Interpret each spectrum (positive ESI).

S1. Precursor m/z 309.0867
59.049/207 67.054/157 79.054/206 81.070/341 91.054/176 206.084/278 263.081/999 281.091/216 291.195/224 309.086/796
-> [M+H]+ of C17H12N2O4; best candidate, uncertain: Flazin, O=C(O)c1cc2c([nH]c3ccccc32)c(-c2ccc(CO)o2)n1. Class: Harmala alkaloids. Estimated probability 0.70. Observed at 296 s.
Peaks: 67.054 C5H7+; 79.054 C6H7+; 91.054 C7H7+; 206.084 C14H10N2+•; 263.081 C16H11N2O2+ (loss of CH2O2); 281.091 C16H13N2O3+ (loss of CO); 309.086 C17H13N2O4+ (precursor)
Possible structures for C17H12N2O4 [M+H]+ (probability): Flazin, O=C(O)c1cc2c([nH]c3ccccc32)c(-c2ccc(CO)o2)n1, p=70%; none of these, p=30%

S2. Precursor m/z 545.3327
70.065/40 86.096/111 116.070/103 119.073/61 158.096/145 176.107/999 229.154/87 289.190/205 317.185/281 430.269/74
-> Likely formula C29H44N4O6 ([M+H]+, ion C29H45N4O6+). Estimated probability 0.78. Observed at 297 s.
Peaks: 70.065 C4H8N+; 86.096 C5H12N+; 116.070 C5H10NO2+; 158.096 C11H12N+; 176.107 C11H14NO+; 229.154 C11H21N2O3+; 289.190 C17H25N2O2+; 317.185 C18H25N2O3+; 430.269 C24H36N3O4+

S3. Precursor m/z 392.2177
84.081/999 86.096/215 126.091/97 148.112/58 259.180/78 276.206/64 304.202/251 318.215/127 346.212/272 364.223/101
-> Best ion formula, uncertain: C20H30N3O5+. Estimated probability 0.78. Observed at 304 s.
Peaks: 84.081 C5H10N+; 86.096 C5H12N+; 126.091 C7H12NO+; 148.112 C10H14N+; 259.180 C16H23N2O+; 276.206 C16H26N3O+; 304.202 C17H26N3O2+ (loss of C3H4O3); 346.212 C19H28N3O3+ (loss of CH2O2); 364.223 C19H30N3O4+ (loss of CO)

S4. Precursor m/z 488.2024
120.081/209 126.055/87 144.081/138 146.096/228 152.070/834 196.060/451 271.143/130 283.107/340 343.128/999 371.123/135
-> Likely formula C24H29N3O8 ([M+H]+, ion C24H30N3O8+). Class: Carboxylic acids and derivatives. Estimated probability 0.89. Observed at 304 s.
Peaks: 120.081 C8H10N+; 126.055 C6H8NO2+; 144.081 C10H10N+; 146.096 C10H12N+; 152.070 C8H10NO2+; 196.060 C9H10NO4+; 271.143 C16H19N2O2+; 283.107 C16H15N2O3+; 343.128 C18H19N2O5+; 371.123 C19H19N2O6+

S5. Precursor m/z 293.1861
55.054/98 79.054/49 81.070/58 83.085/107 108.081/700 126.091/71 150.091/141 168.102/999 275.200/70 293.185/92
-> The ion is C16H25N2O3+. This scan alone may not settle the call. Estimated probability 0.96. Observed at 305 s.
Peaks: 55.054 C4H7+; 79.054 C6H7+; 81.070 C6H9+; 83.085 C6H11+; 108.081 C7H10N+; 126.091 C7H12NO+; 150.091 C9H12NO+; 168.102 C9H14NO2+; 293.185 C16H25N2O3+ (precursor)

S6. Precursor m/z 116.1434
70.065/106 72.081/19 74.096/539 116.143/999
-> Likely formula C7H17N ([M+H]+, ion C7H18N+). Class: Organonitrogen compounds. Estimated probability 0.89. Observed at 306 s.
Peaks: 74.096 C4H12N+ (loss of C3H6); 116.143 C7H18N+ (precursor)
Possible structures for C7H17N [M+H]+ (probability): Butylisopropylamine, CCCCNC(C)C, p=17%; methanidyl(dipropyl)azanium, [CH2-][NH+](CCC)CCC, p=3%; none of these, p=80%

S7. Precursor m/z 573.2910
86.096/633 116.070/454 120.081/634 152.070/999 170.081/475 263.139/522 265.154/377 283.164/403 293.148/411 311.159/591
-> Low-mass fragments fit 170.081 C8H12NO3+, 152.070 C8H10NO2+, 120.081 C8H10N+, 116.070 C5H10NO2+, 86.096 C5H12N+. Often a marker: 120.081 (phenylalanine immonium), 86.096 (leucine or isoleucine immonium); isomers are possible. Formula: undetermined. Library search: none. Observed at 309 s.

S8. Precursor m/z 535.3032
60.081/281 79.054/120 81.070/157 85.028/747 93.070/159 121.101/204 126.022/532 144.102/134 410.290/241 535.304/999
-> Likely formula C25H46N2O8S ([M+H]+, ion C25H47N2O8S+). Estimated probability 0.81. Observed at 310 s.
Peaks: 60.081 C3H10N+; 79.054 C6H7+; 81.070 C6H9+; 85.028 C4H5O2+; 93.070 C7H9+; 121.101 C9H13+; 126.022 C2H8NO3S+; 144.102 C7H14NO2+; 410.290 C23H40NO5+; 535.304 C25H47N2O8S+ (precursor)
Possible structures for C25H46N2O8S [M+H]+ (probability): C[N+](C)(C)CC(CC(=O)[O-])OC(=O)CCCCCCCC=CCCCCCC(=O)NCCS(=O)(=O)O (in silico), p=18%; none of these, p=82%

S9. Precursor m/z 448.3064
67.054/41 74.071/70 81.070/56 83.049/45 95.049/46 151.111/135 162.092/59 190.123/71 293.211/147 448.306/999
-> Low-mass fragments fit 151.111 C10H15O+, 95.049 C6H7O+, 83.049 C5H7O+, 81.070 C6H9+, 74.071 C2H8N3+, 67.054 C5H7+. Formula: undetermined. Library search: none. Observed at 310 s.

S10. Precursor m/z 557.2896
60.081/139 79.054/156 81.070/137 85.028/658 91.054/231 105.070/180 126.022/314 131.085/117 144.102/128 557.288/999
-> Likely formula C25H46N2O8S ([M+Na]+, ion C25H46N2NaO8S+). This ion alone may not settle the call. Estimated probability 0.72. Observed at 310 s.
Peaks: 60.081 C3H10N+; 79.054 C6H7+; 81.070 C6H9+; 85.028 C4H5O2+; 91.054 C7H7+; 105.070 C8H9+; 126.022 C2H8NO3S+; 131.085 C10H11+; 144.102 C7H14NO2+; 557.288 C25H46N2NaO8S+ (precursor)

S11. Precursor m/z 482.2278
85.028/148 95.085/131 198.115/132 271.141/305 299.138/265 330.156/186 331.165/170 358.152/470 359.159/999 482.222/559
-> Low-mass fragments fit 95.085 C7H11+, 85.028 C4H5O2+. Tentative formulas, best first: C26H32N3O6+ (score 0.17, explains 96%). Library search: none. Observed at 311 s.

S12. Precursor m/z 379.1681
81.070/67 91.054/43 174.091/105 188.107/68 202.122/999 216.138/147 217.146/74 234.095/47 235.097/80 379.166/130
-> Best ion formula, uncertain: C19H27N2O4S+. This ion alone may not settle the call. Estimated probability 0.69. Observed at 312 s.
Peaks: 81.070 C6H9+; 91.054 C7H7+; 174.091 C11H12NO+; 188.107 C12H14NO+; 202.122 C13H16NO+; 216.138 C14H18NO+; 234.095 C13H16NOS+; 235.097 C13H15O4+; 379.166 C19H27N2O4S+ (precursor)

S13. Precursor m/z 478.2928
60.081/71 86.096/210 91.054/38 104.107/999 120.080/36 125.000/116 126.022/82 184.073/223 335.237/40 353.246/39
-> Likely formula C23H44NO7P ([M+H]+, ion C23H45NO7P+). Class: Glycerophospholipids. Estimated probability 0.83. Observed at 313 s.
Peaks: 60.081 C3H10N+; 86.096 C5H12N+; 104.107 C5H14NO+; 125.000 C2H6O4P+; 184.073 C5H15NO4P+

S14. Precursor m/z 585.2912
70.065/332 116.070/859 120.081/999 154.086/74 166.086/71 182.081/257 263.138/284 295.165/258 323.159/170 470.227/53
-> Likely formula C30H40N4O8 ([M+H]+, ion C30H41N4O8+). Class: Carboxylic acids and derivatives. Estimated probability 0.89. Observed at 316 s.
Peaks: 70.065 C4H8N+; 116.070 C5H10NO2+; 120.081 C8H10N+; 154.086 C8H12NO2+; 166.086 C9H12NO2+; 182.081 C9H12NO3+; 263.138 C14H19N2O3+; 295.165 C15H23N2O4+; 323.159 C16H23N2O5+; 470.227 C25H32N3O6+

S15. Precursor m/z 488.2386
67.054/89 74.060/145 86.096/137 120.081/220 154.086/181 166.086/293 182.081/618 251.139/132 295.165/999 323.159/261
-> Best ion formula, uncertain: C23H36NO10+. What was isolated is the M+2 isotope of that ion. Estimated probability 0.57. Observed at 316 s.

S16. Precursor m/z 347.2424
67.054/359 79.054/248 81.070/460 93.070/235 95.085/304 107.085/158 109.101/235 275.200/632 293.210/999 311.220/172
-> Likely formula C18H34O6 ([M+H]+, ion C18H35O6+). Class: Fatty Acyls. Estimated probability 0.98. Observed at 317 s.
Peaks: 67.054 C5H7+; 79.054 C6H7+; 81.070 C6H9+; 93.070 C7H9+; 95.085 C7H11+; 107.085 C8H11+; 109.101 C8H13+; 275.200 C18H27O2+ (loss of H8O4); 293.210 C18H29O3+ (loss of 3 H2O); 311.220 C18H31O4+ (loss of 2 H2O)
Possible structures for C18H34O6 [M+H]+ (probability): Phloionic acid, O=C(O)CCCCCCCC(O)C(O)CCCCCCCC(=O)O, p=30%; none of these, p=70%

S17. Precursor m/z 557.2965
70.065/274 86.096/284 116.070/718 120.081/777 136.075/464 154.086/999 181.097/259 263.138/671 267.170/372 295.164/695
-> Likely formula C29H40N4O7 ([M+H]+, ion C29H41N4O7+). Estimated probability 0.86. Observed at 318 s.
Peaks: 70.065 C4H8N+; 86.096 C5H12N+; 116.070 C5H10NO2+; 120.081 C8H10N+; 136.075 C8H10NO+; 154.086 C8H12NO2+; 181.097 C9H13N2O2+; 263.138 C14H19N2O3+; 267.170 C14H23N2O3+; 295.164 C15H23N2O4+

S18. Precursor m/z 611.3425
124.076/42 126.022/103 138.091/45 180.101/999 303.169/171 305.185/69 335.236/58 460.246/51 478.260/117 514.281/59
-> Best ion formula, uncertain: C33H47N4O7+. This ion alone may not settle the call. Estimated probability 0.55. Observed at 319 s.
Peaks: 124.076 C7H10NO+; 138.091 C8H12NO+; 180.101 C10H14NO2+; 303.169 C17H23N2O3+; 305.185 C17H25N2O3+; 335.236 C24H31O+; 478.260 C29H36NO5+

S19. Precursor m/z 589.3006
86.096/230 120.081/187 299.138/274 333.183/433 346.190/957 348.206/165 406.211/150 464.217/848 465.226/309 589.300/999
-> Likely formula C33H40N4O6 ([M+H]+, ion C33H41N4O6+). Class: Tetrapyrroles and derivatives. Estimated probability 0.83. Observed at 319 s.
Peaks: 86.096 C5H12N+; 120.081 C8H10N+; 299.138 C17H19N2O3+; 346.190 C22H24N3O+; 348.206 C22H26N3O+; 406.211 C24H28N3O3+; 464.217 C26H30N3O5+; 465.226 C28H33O6+; 589.300 C33H41N4O6+ (precursor)
Possible structures for C33H40N4O6 [M+H]+ (probability): CC=C1C(=CC2=NC(=Cc3[nH]c(CC4NC(=O)C(CC)=C4C)c(C)c3CCC(=O)O)C(CCC(=O)O)=C2C)NC(=O)C1C (in silico), p=10%; none of these, p=90%

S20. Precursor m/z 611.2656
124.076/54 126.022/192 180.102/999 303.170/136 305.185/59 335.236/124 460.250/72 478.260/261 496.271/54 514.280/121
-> Best ion formula, uncertain: C26H47N2O10S2+. This scan alone may not settle the call. Estimated probability 0.61. Observed at 321 s.
Peaks: 124.076 C7H10NO+; 126.022 C2H8NO3S+; 180.102 C10H14NO2+; 303.170 C17H23N2O3+; 305.185 C17H25N2O3+

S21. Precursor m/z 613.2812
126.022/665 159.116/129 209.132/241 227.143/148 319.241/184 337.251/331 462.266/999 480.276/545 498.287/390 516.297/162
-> [M+NH4]+ of C26H45NO10S2; a weak lead is 3-Sulfocholyltaurine, CC(CCC(=O)NCCS(=O)(=O)O)C1CCC2C3C(O)CC4CC(OS(=O)(=O)O)CCC4(C)C3CC(O)C12C or something close to it. Class: Steroids and steroid derivatives. Estimated probability 0.52. Observed at 322 s.
Peaks: 126.022 C2H8NO3S+; 159.116 C12H15+; 227.143 C16H19O+; 516.297 C26H46NO7S+ (loss of H3NO3S)
Possible structures for C26H45NO10S2 [M+NH4]+ (probability): 3-Sulfocholyltaurine, CC(CCC(=O)NCCS(=O)(=O)O)C1CCC2C3C(O)CC4CC(OS(=O)(=O)O)CCC4(C)C3CC(O)C12C, p=26%; CC(CCC(=O)NCCS(=O)(=O)O)C1CCC2C3C(OS(=O)(=O)O)CC4CC(O)CCC4(C)C3CC(O)C12C, p=16%; none of these, p=58%

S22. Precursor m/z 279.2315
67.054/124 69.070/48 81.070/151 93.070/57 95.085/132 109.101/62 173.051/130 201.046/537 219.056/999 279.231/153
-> The ion is C18H31O2+. Observed at 323 s.

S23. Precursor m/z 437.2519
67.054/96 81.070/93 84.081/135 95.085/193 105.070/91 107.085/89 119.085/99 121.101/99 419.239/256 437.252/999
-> Low-mass fragments fit 121.101 C9H13+, 119.085 C9H11+, 107.085 C8H11+, 105.070 C8H9+, 95.085 C7H11+, 84.081 C5H10N+, 81.070 C6H9+, 67.054 C5H7+. Often a marker: 84.081 (lysine or pipecolate immonium); isomers are possible. Formula: undetermined. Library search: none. Observed at 323 s.

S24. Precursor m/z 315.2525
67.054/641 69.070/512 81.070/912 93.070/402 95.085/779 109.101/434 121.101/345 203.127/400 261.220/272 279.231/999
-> A weak lead: FA 18:1;O2, C18H34O4, [M+H]+. Estimated probability 0.55. Observed at 324 s.
Peaks: 67.054 C5H7+; 69.070 C5H9+; 81.070 C6H9+; 93.070 C7H9+; 95.085 C7H11+; 109.101 C8H13+; 121.101 C9H13+; 203.127 C10H19O4+; 261.220 C18H29O+ (loss of 3 H2O); 279.231 C18H31O2+ (loss of 2 H2O)

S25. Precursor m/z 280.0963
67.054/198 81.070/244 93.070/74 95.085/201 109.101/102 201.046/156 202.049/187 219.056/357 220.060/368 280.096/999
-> Precursor loses C6H6 to 202.049. Low-mass fragments fit 109.101 C8H13+, 95.085 C7H11+, 93.070 C7H9+, 81.070 C6H9+, 67.054 C5H7+. Formula: undetermined. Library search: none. Observed at 324 s.

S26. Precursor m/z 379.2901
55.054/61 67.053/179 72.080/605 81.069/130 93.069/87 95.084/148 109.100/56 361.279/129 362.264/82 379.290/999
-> Precursor loses NH3 to 362.264, H2O to 361.279. Low-mass fragments fit 67.053 C5H7+, 55.054 C4H7+. Formula: undetermined. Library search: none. Observed at 325 s.

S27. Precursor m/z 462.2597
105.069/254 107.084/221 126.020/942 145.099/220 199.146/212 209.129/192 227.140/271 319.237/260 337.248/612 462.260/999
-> Formula: undetermined. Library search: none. Observed at 325 s.

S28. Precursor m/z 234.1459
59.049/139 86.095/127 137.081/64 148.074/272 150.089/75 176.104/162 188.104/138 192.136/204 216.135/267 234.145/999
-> Precursor loses H2O to 216.135, C2H2O to 192.136, C2H6O to 188.104. Low-mass fragments fit 59.049 C3H7O+. Tentative formulas, best first: C12H21NNaO2+ (score 0.09, explains 87%). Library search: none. Observed at 325 s.

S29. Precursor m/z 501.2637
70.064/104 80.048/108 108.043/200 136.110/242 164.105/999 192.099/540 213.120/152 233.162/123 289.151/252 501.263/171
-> Low-mass fragments fit 70.064 C4H8N+. Formula: undetermined. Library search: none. Observed at 326 s.

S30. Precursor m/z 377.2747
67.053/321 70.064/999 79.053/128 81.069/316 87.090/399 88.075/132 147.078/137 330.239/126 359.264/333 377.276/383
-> Precursor loses H2O to 359.264. Low-mass fragments fit 79.053 C6H7+, 70.064 C4H8N+, 67.053 C5H7+. Often a marker: 70.064 (proline immonium); isomers are possible. Formula: undetermined. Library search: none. Observed at 326 s.

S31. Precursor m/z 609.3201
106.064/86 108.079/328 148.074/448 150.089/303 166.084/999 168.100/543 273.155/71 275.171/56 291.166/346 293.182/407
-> Best ion formula, uncertain: C33H43N4O7+. What was isolated is the M+2 isotope of that ion. Estimated probability 0.52. Observed at 326 s.

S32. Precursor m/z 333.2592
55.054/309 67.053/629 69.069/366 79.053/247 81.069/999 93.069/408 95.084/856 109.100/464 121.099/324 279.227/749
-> Precursor loses 3 H2O to 279.227. Low-mass fragments fit 69.069 C5H9+, 67.053 C5H7+, 55.054 C4H7+. Formula: undetermined. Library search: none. Observed at 327 s.

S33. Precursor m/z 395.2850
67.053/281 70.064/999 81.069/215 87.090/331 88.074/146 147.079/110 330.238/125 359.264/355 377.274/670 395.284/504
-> Precursor loses H2O to 377.274, 2 H2O to 359.264. Low-mass fragments fit 70.064 C4H8N+, 67.053 C5H7+. Often a marker: 70.064 (proline immonium); isomers are possible. Formula: undetermined. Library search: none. Observed at 327 s.

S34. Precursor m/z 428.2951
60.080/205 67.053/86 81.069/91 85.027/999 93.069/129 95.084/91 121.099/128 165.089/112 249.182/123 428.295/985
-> Low-mass fragments fit 67.053 C5H7+, 60.080 C3H10N+. Formula: undetermined. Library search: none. Observed at 328 s.

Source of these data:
Sample origin: Mus musculus
MS platform: Q Exactive
Sample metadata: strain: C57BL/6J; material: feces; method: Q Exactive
Data set: Hyperglycemic Gut Antibiotic Resilience
